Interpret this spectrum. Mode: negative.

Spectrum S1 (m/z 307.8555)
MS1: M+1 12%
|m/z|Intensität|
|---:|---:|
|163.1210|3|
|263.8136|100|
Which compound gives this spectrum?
Likely inorganic or metal-containing ion. A better scan would help confirm this. Retention 5.9 min. CE 35.

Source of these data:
Listed for the study as a whole: Petroselinum crispum, blank sample
MS platform: LTQ-FT (Thermo Fisher Scientific)
Run details: cultivar: Paramount; organism: Petroselinum crispum; tissue: shoot; treatment: cultivation shelf grown
Project: LC-MS analysis of parsley
Repository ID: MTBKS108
